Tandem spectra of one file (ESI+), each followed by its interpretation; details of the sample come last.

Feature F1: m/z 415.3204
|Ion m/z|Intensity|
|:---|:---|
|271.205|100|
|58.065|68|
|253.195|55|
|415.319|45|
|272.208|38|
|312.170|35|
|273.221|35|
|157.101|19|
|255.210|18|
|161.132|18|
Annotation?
[M+H]+ of C27H42O3; a weak lead is diosgenin, CC1CCC2(OC1)OC1CC3C4CC=C5CC(O)CCC5(C)C4CCC3(C)C1C2C or something close to it. Estimated probability 0.70. Retention 6.8 min.
Peak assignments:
m/z 415.319 C27H43O3+ (precursor)
m/z 273.221 C19H29O+ (C8H14O2 lost)
m/z 271.205 C19H27O+ (C8H16O2 lost)
m/z 255.210 C19H27+ (C8H16O3 lost)
m/z 253.195 C19H25+ (C8H18O3 lost)
m/z 161.132 C12H17+
m/z 157.101 C12H13+
Chance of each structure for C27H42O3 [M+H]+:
diosgenin, CC1CCC2(OC1)OC1CC3C4CC=C5CC(O)CCC5(C)C4CCC3(C)C1C2C: 48%
CC1CCC2(OC1)OC1CC3C4CC(O)C5CC=CCC5(C)C4CCC3(C)C1C2C: 5%
Pseudodiosgenin, CC1=C(CCC(C)CO)OC2CC3C4CC=C5CC(O)CCC5(C)C4CCC3(C)C12: 4%
none of these: 43%

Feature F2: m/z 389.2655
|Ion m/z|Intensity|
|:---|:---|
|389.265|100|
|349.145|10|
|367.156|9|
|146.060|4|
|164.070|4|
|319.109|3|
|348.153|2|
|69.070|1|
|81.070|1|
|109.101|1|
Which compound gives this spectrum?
The ion is C22H38NaO4+. Another ion of the same compound would help confirm this. Retention 6.8 min.

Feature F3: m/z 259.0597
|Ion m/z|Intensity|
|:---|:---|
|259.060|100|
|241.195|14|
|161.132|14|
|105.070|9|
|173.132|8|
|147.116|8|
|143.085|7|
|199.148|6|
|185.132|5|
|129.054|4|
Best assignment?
Best ion formula, uncertain: C14H11O5+. A better scan would help confirm this. Retention 6.8 min.

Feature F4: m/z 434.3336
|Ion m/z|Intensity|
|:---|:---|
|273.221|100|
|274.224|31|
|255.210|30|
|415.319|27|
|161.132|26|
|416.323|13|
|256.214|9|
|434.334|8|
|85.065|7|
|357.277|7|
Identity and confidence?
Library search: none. Formula: undetermined. Low-mass fragments fit 161.132 C12H17+, 85.065 C5H9O+. Retention 6.9 min.

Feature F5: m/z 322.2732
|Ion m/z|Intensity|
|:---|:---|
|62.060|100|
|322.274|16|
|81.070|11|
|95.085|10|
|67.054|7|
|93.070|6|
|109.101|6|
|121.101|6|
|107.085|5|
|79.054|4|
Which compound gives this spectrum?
Tentatively the lipid NAE 18:3 (C20H35NO2, [M+H]+). Estimated probability 0.98. Retention 6.9 min.
Peak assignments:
m/z 322.274 C20H36NO2+ (precursor)
m/z 109.101 C8H13+
m/z 107.085 C8H11+
m/z 95.085 C7H11+
m/z 93.070 C7H9+
m/z 81.070 C6H9+
m/z 79.054 C6H7+
m/z 67.054 C5H7+
m/z 62.060 C2H8NO+

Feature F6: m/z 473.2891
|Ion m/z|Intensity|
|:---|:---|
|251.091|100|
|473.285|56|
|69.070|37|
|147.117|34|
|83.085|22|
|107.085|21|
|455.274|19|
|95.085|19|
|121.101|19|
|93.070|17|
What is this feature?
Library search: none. Formula candidates: C28H41O6+, score 0.75. Assuming C28H41O6+: main product ions: 251.091 C13H15O5+, 107.085 C8H11+, 95.085 C7H11+, 93.070 C7H9+, 83.085 C6H11+, 69.070 C5H9+. Retention 6.9 min.

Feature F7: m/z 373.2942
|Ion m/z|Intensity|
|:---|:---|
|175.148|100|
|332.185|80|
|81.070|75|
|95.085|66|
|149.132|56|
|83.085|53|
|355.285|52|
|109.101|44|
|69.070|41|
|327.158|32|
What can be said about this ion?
Tentatively the lipid MG 18:1;O (C21H40O5, [M+H]+). Estimated probability 0.54. Retention 6.9 min.
Peak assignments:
m/z 355.285 C21H39O4+ (H2O lost)
m/z 175.148 C13H19+ (C8H22O5 lost)
m/z 149.132 C11H17+
m/z 109.101 C8H13+
m/z 95.085 C7H11+
m/z 83.085 C6H11+
m/z 81.070 C6H9+
m/z 69.070 C5H9+

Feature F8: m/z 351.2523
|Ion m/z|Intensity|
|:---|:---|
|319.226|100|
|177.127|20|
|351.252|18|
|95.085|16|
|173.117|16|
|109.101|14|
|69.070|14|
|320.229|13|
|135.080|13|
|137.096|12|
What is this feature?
Likely formula C21H34O4 ([M+H]+, ion C21H35O4+). Estimated probability 0.81. Retention 6.9 min.
Peak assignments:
m/z 351.252 C21H35O4+ (precursor)
m/z 319.226 C20H31O3+ (CH4O lost)
m/z 177.127 C12H17O+ (C9H18O3 lost)
m/z 173.117 C9H17O3+ (C12H18O lost)
m/z 137.096 C9H13O+
m/z 135.080 C9H11O+
m/z 109.101 C8H13+
m/z 95.085 C7H11+
m/z 69.070 C5H9+

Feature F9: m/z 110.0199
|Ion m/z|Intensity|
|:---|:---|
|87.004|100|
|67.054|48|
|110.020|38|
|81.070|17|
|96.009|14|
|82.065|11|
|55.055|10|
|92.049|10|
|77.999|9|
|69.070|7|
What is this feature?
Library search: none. Formula: undetermined. Retention 6.9 min.

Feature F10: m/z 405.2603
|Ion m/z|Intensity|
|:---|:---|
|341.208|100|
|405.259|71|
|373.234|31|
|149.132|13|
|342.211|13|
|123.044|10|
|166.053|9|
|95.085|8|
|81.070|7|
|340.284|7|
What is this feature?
Likely formula C22H38O5 ([M+Na]+, ion C22H38NaO5+). Estimated probability 0.79. Retention 7.0 min.
Peak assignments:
m/z 405.259 C22H38NaO5+ (precursor)
m/z 373.234 C21H34NaO4+ (CH4O lost)
m/z 149.132 C11H17+
m/z 123.044 C7H7O2+
m/z 95.085 C7H11+
m/z 81.070 C6H9+
Chance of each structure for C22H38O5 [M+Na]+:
CCCCCC(C=CC1C(OC)CC(=O)C1CCCCCCC(=O)O)OC: 12%
none of these: 88%

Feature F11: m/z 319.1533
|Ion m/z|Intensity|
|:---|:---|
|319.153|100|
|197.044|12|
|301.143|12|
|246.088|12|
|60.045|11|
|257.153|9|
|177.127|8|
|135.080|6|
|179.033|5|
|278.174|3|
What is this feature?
Likely formula C18H22O5 ([M+H]+, ion C18H23O5+). Estimated probability 0.81. Retention 7.0 min.
Peak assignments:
m/z 319.153 C18H23O5+ (precursor)
m/z 301.143 C18H21O4+ (H2O lost)
m/z 257.153 C17H21O2+ (CH2O3 lost)
m/z 246.088 C14H14O4+•
m/z 197.044 C9H9O5+ (C9H14 lost)
m/z 179.033 C9H7O4+ (C9H16O lost)
m/z 177.127 C12H17O+ (C6H6O4 lost)
m/z 135.080 C9H11O+ (C9H12O4 lost)

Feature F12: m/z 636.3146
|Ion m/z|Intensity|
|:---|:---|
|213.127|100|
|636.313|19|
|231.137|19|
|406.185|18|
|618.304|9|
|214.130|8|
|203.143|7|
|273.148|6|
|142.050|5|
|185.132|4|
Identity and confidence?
Best ion formula, uncertain: C36H46NO9+. Estimated probability 0.82. Retention 7.0 min.
Peak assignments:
m/z 636.313 C36H46NO9+ (precursor)
m/z 618.304 C36H44NO8+ (H2O lost)
m/z 406.185 C21H28NO7+
m/z 273.148 C17H21O3+
m/z 231.137 C15H19O2+
m/z 213.127 C15H17O+
m/z 203.143 C14H19O+
m/z 185.132 C14H17+
m/z 142.050 C6H8NO3+

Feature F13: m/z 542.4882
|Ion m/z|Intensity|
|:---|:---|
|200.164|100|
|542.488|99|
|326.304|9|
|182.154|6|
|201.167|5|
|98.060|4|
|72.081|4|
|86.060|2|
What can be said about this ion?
Best ion formula, uncertain: C31H64N3O4+. Estimated probability 0.58. Retention 7.0 min.
Peak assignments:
m/z 542.488 C31H64N3O4+ (precursor)
m/z 326.304 C20H40NO2+
m/z 200.164 C11H22NO2+
m/z 182.154 C11H20NO+

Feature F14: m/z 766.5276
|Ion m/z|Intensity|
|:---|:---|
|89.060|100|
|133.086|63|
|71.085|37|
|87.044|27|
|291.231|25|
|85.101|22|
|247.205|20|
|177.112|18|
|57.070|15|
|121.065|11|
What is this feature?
[M+NH4]+ of C39H72O13; a weak lead is CCCCCCCCCc1ccc(OCCOCCOCCOCCOCCOCCOCCOCCOCCOCCOCCOCCO)cc1 or something close to it. Estimated probability 0.52. Retention 7.0 min.
Peak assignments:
m/z 291.231 C19H31O2+
m/z 247.205 C17H27O+
m/z 177.112 C8H17O4+
m/z 121.065 C8H9O+
m/z 89.060 C4H9O2+
m/z 87.044 C4H7O2+
m/z 85.101 C6H13+
m/z 71.085 C5H11+
m/z 57.070 C4H9+
Chance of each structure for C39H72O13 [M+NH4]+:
CCCCCCCCCc1ccc(OCCOCCOCCOCCOCCOCCOCCOCCOCCOCCOCCOCCO)cc1: 33%
CCCCCCC(C)(C)c1ccc(OCCOCCOCCOCCOCCOCCOCCOCCOCCOCCOCCOCCO)cc1: 4%
none of these: 63%

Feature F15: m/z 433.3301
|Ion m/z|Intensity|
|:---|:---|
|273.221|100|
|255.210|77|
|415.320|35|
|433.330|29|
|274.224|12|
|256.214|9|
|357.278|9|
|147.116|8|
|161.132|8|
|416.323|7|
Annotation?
[M+H]+ of C27H44O4; a weak lead is Barbourgenin, CC1C2C(CC3C4CCC5CC(O)CCC5(C)C4CCC32C)OC12CCC(CO)CO2 or something close to it. Estimated probability 0.50. Retention 7.0 min.
Peak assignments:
m/z 433.330 C27H45O4+ (precursor)
m/z 415.320 C27H43O3+ (H2O lost)
m/z 357.278 C24H37O2+ (C3H8O2 lost)
m/z 273.221 C19H29O+ (C8H16O3 lost)
m/z 255.210 C19H27+ (C8H18O4 lost)
m/z 161.132 C12H17+

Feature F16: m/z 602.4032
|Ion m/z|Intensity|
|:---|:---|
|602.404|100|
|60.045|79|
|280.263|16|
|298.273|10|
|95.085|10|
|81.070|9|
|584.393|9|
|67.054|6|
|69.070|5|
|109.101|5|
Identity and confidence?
Best ion formula, uncertain: C35H56NO7+. Estimated probability 0.81. Retention 7.1 min.
Peak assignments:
m/z 602.404 C35H56NO7+ (precursor)
m/z 584.393 C35H54NO6+ (H2O lost)
m/z 298.273 C18H36NO2+
m/z 280.263 C18H34NO+
m/z 109.101 C8H13+
m/z 95.085 C7H11+
m/z 81.070 C6H9+
m/z 69.070 C5H9+
m/z 67.054 C5H7+
m/z 60.045 C2H6NO+

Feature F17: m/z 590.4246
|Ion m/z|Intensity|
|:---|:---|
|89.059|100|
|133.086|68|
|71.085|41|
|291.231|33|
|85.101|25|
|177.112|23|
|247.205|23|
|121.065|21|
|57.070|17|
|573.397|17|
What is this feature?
[M+NH4]+ of C31H56O9; a weak lead is CCCCCCCCCc1ccc(OCCOCCOCCOCCOCCOCCOCCOCCO)cc1 or something close to it. Class: Phenol ethers. Estimated probability 0.52. Retention 7.1 min.
Peak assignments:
m/z 573.397 C31H57O9+ (NH3 lost)
m/z 291.231 C19H31O2+
m/z 247.205 C17H27O+
m/z 121.065 C8H9O+
m/z 85.101 C6H13+
m/z 71.085 C5H11+
m/z 57.070 C4H9+
Chance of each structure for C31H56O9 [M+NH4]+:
CCCCCCCCCc1ccc(OCCOCCOCCOCCOCCOCCOCCOCCO)cc1: 30%
CCCCCCC(C)(C)c1ccc(OCCOCCOCCOCCOCCOCCOCCOCCO)cc1: 20%
none of these: 50%

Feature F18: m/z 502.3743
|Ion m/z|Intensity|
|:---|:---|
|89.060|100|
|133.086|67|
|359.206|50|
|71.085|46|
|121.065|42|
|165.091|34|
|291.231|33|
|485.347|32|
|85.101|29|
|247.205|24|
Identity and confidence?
[M+NH4]+ of C27H48O7; a weak lead is CCCCCCCCCc1ccc(OCCOCCOCCOCCOCCOCCO)cc1 or something close to it. Class: Benzene and substituted derivatives. Estimated probability 0.51. Retention 7.1 min.
Peak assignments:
m/z 485.347 C27H49O7+ (NH3 lost)
m/z 359.206 C18H31O7+ (C9H21N lost)
m/z 247.205 C17H27O+
m/z 165.091 C10H13O2+
m/z 121.065 C8H9O+
m/z 85.101 C6H13+
m/z 71.085 C5H11+
Chance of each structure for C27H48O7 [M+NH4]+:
CCCCCCC(C)(C)c1ccc(OCCOCCOCCOCCOCCOCCO)cc1: 21%
CCCCCCCCCc1ccc(OCCOCCOCCOCCOCCOCCO)cc1: 14%
none of these: 65%

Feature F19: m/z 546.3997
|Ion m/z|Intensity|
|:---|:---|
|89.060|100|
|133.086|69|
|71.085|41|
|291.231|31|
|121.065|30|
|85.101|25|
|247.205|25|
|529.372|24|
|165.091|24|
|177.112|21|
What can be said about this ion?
[M+NH4]+ of C29H52O8; a weak lead is CCCCCCCCCc1ccc(OCCOCCOCCOCCOCCOCCOCCO)cc1 or something close to it. Class: Benzene and substituted derivatives. Estimated probability 0.52. Retention 7.1 min.
Peak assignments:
m/z 529.372 C29H53O8+ (NH3 lost)
m/z 291.231 C19H31O2+
m/z 247.205 C17H27O+
m/z 165.091 C10H13O2+
m/z 121.065 C8H9O+
m/z 85.101 C6H13+
m/z 71.085 C5H11+
Chance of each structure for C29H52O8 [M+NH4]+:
CCCCCCCCCc1ccc(OCCOCCOCCOCCOCCOCCOCCO)cc1: 22%
CCCCCCC(C)(C)c1ccc(OCCOCCOCCOCCOCCOCCOCCO)cc1: 18%
none of these: 60%

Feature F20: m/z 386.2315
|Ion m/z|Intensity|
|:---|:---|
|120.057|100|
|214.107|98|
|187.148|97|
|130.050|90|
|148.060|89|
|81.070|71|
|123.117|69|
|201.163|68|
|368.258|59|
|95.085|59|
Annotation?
Best ion formula, uncertain: C23H32NO4+. A better scan would help confirm this. Estimated probability 0.89. Retention 7.1 min.
Peak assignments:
m/z 214.107 C10H16NO4+ (C13H16 lost)
m/z 201.163 C15H21+ (C8H11NO4 lost)
m/z 187.148 C14H19+ (C9H13NO4 lost)
m/z 148.060 C5H10NO4+
m/z 130.050 C5H8NO3+
m/z 123.117 C9H15+
m/z 120.057 C8H8O+•
m/z 95.085 C7H11+
m/z 81.070 C6H9+

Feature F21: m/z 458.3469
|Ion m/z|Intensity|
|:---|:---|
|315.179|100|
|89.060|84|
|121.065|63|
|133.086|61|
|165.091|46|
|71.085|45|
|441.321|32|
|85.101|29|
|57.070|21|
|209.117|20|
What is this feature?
[M+NH4]+ of C25H44O6; a weak lead is CCCCCCCCCc1ccc(OCCOCCOCCOCCOCCO)cc1 or something close to it. Class: Benzene and substituted derivatives. Estimated probability 0.51. Retention 7.1 min.
Peak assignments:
m/z 441.321 C25H45O6+ (NH3 lost)
m/z 315.179 C16H27O6+ (C9H21N lost)
m/z 209.117 C12H17O3+
m/z 165.091 C10H13O2+
m/z 121.065 C8H9O+
m/z 85.101 C6H13+
m/z 71.085 C5H11+
m/z 57.070 C4H9+
Chance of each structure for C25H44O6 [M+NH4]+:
CCCCCCC(C)(C)c1ccc(OCCOCCOCCOCCOCCO)cc1: 28%
CCCCCCCCCc1ccc(OCCOCCOCCOCCOCCO)cc1: 14%
none of these: 58%

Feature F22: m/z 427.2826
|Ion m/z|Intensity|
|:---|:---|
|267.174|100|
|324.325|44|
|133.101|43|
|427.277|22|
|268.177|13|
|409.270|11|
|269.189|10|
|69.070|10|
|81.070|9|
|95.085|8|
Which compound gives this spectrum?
Best ion formula, uncertain: C27H39O4+. Estimated probability 0.63. Retention 7.1 min.
Peak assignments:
m/z 269.189 C19H25O+ (C8H14O3 lost)
m/z 267.174 C19H23O+ (C8H16O3 lost)
m/z 95.085 C7H11+
m/z 81.070 C6H9+
m/z 69.070 C5H9+

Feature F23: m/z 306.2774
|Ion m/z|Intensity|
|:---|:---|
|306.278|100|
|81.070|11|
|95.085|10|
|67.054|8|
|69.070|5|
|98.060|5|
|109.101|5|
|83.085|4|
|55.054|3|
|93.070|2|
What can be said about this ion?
Likely formula C20H35NO ([M+H]+, ion C20H36NO+). Estimated probability 0.70. Retention 7.1 min.
Peak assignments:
m/z 306.278 C20H36NO+ (precursor)
m/z 109.101 C8H13+ (C12H23NO lost)
m/z 98.060 C5H8NO+
m/z 95.085 C7H11+
m/z 93.070 C7H9+
m/z 83.085 C6H11+
m/z 81.070 C6H9+
m/z 69.070 C5H9+
m/z 67.054 C5H7+
m/z 55.054 C4H7+
Chance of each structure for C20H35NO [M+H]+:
2-[(8Z,11Z)-heptadeca-8,11-dienyl]-4,5-dihydro-1,3-oxazole, CCCCCC=CCC=CCCCCCCCC1=NCCO1: 30%
none of these: 70%

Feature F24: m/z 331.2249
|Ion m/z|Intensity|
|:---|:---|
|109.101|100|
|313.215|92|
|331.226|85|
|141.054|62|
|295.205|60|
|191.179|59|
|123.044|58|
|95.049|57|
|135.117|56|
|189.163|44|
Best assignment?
Likely formula C21H30O3 ([M+H]+, ion C21H31O3+). Estimated probability 0.89. Retention 7.2 min.
Peak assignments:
m/z 331.226 C21H31O3+ (precursor)
m/z 313.215 C21H29O2+ (H2O lost)
m/z 295.205 C21H27O+ (2 H2O lost)
m/z 191.179 C14H23+ (C7H8O3 lost)
m/z 189.163 C14H21+ (C7H10O3 lost)
m/z 141.054 C7H9O3+ (C14H22 lost)
m/z 135.117 C10H15+ (C11H16O3 lost)
m/z 123.044 C7H7O2+
m/z 109.101 C8H13+
m/z 95.049 C6H7O+

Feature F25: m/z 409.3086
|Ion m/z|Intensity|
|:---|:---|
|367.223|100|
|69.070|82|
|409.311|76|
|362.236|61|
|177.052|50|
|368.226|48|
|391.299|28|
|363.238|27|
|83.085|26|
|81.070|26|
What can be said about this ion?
Best ion formula, uncertain: C28H41O2+. Estimated probability 0.81. Retention 7.2 min.
Peak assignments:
m/z 409.311 C28H41O2+ (precursor)
m/z 391.299 C28H39O+ (H2O lost)
m/z 83.085 C6H11+
m/z 81.070 C6H9+
m/z 69.070 C5H9+

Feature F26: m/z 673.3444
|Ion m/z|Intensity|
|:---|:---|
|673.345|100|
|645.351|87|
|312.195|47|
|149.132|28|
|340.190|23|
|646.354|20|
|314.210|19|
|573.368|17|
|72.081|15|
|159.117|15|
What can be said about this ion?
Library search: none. Formula candidates: C37H50N2NaO8+, score 0.12. Precursor loses CO to 645.351. Low-mass fragments fit 159.117 C12H15+, 149.132 C11H17+, 72.081 C4H10N+. Retention 7.2 min.

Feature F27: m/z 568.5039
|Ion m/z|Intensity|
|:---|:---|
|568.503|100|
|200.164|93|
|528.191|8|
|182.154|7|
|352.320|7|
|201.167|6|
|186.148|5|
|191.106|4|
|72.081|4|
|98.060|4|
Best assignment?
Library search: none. Formula candidates: C33H66N3O4+, score 0.30. Retention 7.2 min.

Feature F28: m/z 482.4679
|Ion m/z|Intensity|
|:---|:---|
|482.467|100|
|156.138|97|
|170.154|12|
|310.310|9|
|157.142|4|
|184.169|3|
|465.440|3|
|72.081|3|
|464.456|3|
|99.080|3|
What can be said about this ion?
Best ion formula, uncertain: C29H60N3O2+. Estimated probability 0.52. Retention 7.2 min.
Peak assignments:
m/z 482.467 C29H60N3O2+ (precursor)
m/z 310.310 C20H40NO+ (C9H20N2O lost)
m/z 170.154 C10H20NO+
m/z 156.138 C9H18NO+

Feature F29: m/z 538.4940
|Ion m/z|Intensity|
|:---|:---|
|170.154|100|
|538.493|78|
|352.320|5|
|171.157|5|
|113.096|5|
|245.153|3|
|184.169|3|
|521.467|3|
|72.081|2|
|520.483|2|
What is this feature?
Likely formula C32H63N3O3 ([M+H]+, ion C32H64N3O3+). Estimated probability 0.83. Retention 7.2 min.
Peak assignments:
m/z 538.493 C32H64N3O3+ (precursor)
m/z 352.320 C22H42NO2+ (C10H22N2O lost)
m/z 170.154 C10H20NO+
m/z 113.096 C7H13O+

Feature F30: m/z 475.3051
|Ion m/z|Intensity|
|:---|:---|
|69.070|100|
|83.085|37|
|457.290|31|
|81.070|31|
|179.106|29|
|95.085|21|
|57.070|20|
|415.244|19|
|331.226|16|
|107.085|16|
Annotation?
Best ion formula, uncertain: C28H43O6+. Estimated probability 0.70. Retention 7.3 min.
Peak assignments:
m/z 331.226 C21H31O3+ (C7H12O3 lost)
m/z 179.106 C11H15O2+
m/z 107.085 C8H11+
m/z 95.085 C7H11+
m/z 83.085 C6H11+
m/z 81.070 C6H9+
m/z 69.070 C5H9+
m/z 57.070 C4H9+
Chance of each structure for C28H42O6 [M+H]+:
CC(C)C(C)C=CC(C)C1CCC2(O)C(=CC(=O)OC3(C)CCC(O)CC3=O)C(=O)CCC12C (in silico): 11%
none of these: 89%

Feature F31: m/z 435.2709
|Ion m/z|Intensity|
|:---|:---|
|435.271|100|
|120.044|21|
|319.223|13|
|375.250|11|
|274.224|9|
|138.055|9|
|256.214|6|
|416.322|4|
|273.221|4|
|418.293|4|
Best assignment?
Best ion formula, uncertain: C23H40NaO6+. A better scan would help confirm this. Retention 7.3 min.

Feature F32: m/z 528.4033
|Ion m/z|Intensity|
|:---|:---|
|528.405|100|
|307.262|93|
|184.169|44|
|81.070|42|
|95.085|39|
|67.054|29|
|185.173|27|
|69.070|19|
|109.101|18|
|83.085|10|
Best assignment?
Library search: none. Formula candidates: C33H54NO4+, score 0.83. Assuming C33H54NO4+: main product ions: 307.262 C20H35O2+, 184.169 C11H22NO+, 109.101 C8H13+, 95.085 C7H11+, 83.085 C6H11+, 81.070 C6H9+, 69.070 C5H9+, 67.054 C5H7+. Retention 7.3 min.

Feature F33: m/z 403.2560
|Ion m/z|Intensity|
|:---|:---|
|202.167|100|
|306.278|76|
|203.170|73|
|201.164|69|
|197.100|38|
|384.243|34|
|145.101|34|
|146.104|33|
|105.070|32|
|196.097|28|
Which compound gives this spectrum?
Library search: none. Formula: undetermined. Low-mass fragments fit 145.101 C11H13+, 105.070 C8H9+. Retention 7.3 min.

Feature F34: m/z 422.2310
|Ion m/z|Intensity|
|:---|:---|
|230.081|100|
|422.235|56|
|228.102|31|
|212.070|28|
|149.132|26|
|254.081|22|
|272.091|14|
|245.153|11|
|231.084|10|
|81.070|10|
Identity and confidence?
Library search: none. Formula candidates: C26H32NO4+, score 0.72; C18H36N3O6S+, score 0.11. Top candidate: [M+H]+ of C26H31NO4. Assuming C26H32NO4+: main product ions: 272.091 C15H14NO4+, 254.081 C15H12NO3+, 245.153 C16H21O2+, 230.081 C13H12NO3+, 228.102 C14H14NO2+, 212.070 C13H10NO2+, 149.132 C11H17+, 81.070 C6H9+. Retention 7.3 min.

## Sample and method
Source: Alternaria
Instrument: Q Exactive
Study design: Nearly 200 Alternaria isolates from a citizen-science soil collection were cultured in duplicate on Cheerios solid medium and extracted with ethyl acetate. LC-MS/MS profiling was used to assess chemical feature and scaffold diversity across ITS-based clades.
Time: 3 weeks
Extract: ethyl acetate
Method: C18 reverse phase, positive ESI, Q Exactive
Material: fungal culture extract
Project: Chemical and Genetic Fungal Diversity
Repository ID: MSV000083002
